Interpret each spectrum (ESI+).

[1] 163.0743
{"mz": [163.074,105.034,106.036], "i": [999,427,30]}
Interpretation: Ion formula C10H11O2+; adduct and structure open. (p = 1.00). RT 366 s.
Candidates, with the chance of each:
- 0.21 Allyl benzoate, C=CCOC(=O)c1ccccc1 as [M+H]+
- 0.11 Benzoylacetone, CC(=O)CC(=O)c1ccccc1 as [M+H]+
- 0.06 3-hydroxypropyl benzoate, O=C(OCCCO)c1ccccc1 as [M+H-H2O]+
- 0.62 other
Peak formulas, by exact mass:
- 163.074 precursor
- 105.034 C7H5O+ loss of C3H6O

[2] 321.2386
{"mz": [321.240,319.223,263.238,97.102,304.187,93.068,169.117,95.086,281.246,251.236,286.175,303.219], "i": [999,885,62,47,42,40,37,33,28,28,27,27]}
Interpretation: Best ion formula, uncertain: C20H33O3+. Possibly formed in the source. RT 376 s.

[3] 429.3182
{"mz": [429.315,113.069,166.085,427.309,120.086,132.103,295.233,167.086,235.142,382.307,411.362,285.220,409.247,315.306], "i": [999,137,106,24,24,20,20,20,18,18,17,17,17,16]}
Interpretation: Best ion formula, uncertain: C22H46NaO6+. Another ion of the same compound would help confirm this. RT 380 s.

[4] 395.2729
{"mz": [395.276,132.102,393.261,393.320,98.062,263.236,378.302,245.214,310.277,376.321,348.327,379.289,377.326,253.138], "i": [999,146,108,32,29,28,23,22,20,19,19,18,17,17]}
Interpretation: Best ion formula, uncertain: C21H40NaO5+. Another ion of the same compound would help confirm this. RT 380 s.

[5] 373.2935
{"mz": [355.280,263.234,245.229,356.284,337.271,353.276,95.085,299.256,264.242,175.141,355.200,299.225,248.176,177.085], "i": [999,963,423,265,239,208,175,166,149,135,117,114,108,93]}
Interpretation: A weak lead: MG 18:1;O, C21H40O5, [M+H]+. (p = 0.58). RT 381 s.
Peak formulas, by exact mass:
- 355.280 C21H39O4+ loss of H2O
- 337.271 C21H37O3+ loss of 2 H2O
- 299.256 C18H35O3+ loss of C3H6O2
- 263.234 C18H31O+
- 95.085 C7H11+

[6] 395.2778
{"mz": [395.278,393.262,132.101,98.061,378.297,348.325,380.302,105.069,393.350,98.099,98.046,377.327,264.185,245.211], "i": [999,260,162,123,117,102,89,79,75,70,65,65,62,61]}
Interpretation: Best ion formula, uncertain: C21H40NaO5+. Another ion of the same compound would help confirm this. RT 382 s.

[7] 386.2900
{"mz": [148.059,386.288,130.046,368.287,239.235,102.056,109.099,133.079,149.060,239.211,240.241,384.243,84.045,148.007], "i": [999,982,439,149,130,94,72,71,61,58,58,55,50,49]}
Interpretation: [M+H]+ of C21H39NO5; a weak lead is N-Palmitoyl glutamic acid, CCCCCCCCCCCCCCCC(=O)NC(CCC(=O)O)C(=O)O or something close to it. A better scan would help confirm this. (p = 0.53). RT 386 s.
Candidates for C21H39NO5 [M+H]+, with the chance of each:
- 0.28 N-Palmitoyl glutamic acid, CCCCCCCCCCCCCCCC(=O)NC(CCC(=O)O)C(=O)O
- 0.72 other
Peak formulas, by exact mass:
- 386.288 precursor
- 239.235 C16H31O+
- 148.059 C5H10NO4+
- 102.056 C4H8NO2+
- 84.045 C4H6NO+

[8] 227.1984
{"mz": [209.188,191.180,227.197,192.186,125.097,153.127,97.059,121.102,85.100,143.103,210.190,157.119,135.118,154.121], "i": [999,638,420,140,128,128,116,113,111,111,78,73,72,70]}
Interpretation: [M+H]+ of C14H26O2; a weak lead is delta-Tetradecalactone, CCCCCCCCCC1CCCC(=O)O1 or something close to it. (p = 0.51). RT 387 s.
Candidates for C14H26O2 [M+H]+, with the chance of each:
- 0.36 delta-Tetradecalactone, CCCCCCCCCC1CCCC(=O)O1
- 0.07 gamma-Tetradecalactone, CCCCCCCCCCC1CCC(=O)O1
- 0.04 8-heptyloxocan-2-one, CCCCCCCC1CCCCCC(=O)O1
- 0.53 other
Peak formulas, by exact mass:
- 209.188 C14H25O+ loss of H2O
- 191.180 C14H23+ loss of 2 H2O
- 153.127 C10H17O+ loss of C4H10O
- 125.097 C8H13O+
- 121.102 C9H13+
- 85.100 C6H13+

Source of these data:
Source given for the study: environmental samples
MS platform: maXis
Method: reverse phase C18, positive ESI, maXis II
Treatment: cadaver decomposition
Material: soil swab near human cadaver
Setting: semi-arid steppe facility
Data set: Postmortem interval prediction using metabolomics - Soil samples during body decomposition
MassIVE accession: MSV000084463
